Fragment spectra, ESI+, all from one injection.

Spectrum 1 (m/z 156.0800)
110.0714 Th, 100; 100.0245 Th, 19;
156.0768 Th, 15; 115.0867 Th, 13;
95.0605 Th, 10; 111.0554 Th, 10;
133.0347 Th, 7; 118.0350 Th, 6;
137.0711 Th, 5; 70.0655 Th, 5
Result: Unknown. tR 0.2 min.

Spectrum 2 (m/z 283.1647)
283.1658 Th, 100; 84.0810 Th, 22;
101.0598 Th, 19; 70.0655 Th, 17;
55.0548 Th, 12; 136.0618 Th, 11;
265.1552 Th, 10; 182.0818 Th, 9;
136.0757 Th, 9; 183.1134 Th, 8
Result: Best ion formula, uncertain: C14H23N2O4+. This spectrum alone may not be enough to confirm it. Estimated probability 0.69. tR 0.5 min.
Assigned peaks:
- 55.0548 C4H7+
- 70.0655 C4H8N+
- 84.0810 C5H10N+ loss of C9H13NO4
- 101.0598 C5H9O2+ loss of C9H14N2O2
- 136.0757 C8H10NO+ loss of C6H13NO3
- 182.0818 C9H12NO3+ loss of C5H11NO
- 183.1134 C9H15N2O2+ loss of C5H8O2
- 265.1552 C14H21N2O3+ loss of H2O
- 283.1658 precursor

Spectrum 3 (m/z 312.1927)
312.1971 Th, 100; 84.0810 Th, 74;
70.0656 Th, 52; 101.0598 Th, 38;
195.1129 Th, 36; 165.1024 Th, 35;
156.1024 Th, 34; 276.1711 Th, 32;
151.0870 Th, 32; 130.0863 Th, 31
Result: Tentative formulas, best first: C15H26N3O4+ 0.52. The first would be C15H25N3O4 as [M+H]+. If C15H26N3O4+: fragment formulas: 276.1711 C15H22N3O2+, 195.1129 C10H15N2O2+, 165.1024 C9H13N2O+, 156.1024 C8H14NO2+, 151.0870 C8H11N2O+, 130.0863 C6H12NO2+, 101.0598 C5H9O2+, 84.0810 C5H10N+, 70.0656 C4H8N+. Mass differences fit 2 H2O to 276.1711. tR 0.5 min.

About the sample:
Source: Rattus norvegicus
Instrument: Q Exactive
Preparation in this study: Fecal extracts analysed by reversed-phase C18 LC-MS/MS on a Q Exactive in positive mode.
This injection: treatment: control diet; material: feces
Project: ONR Primary - Rat - fecal
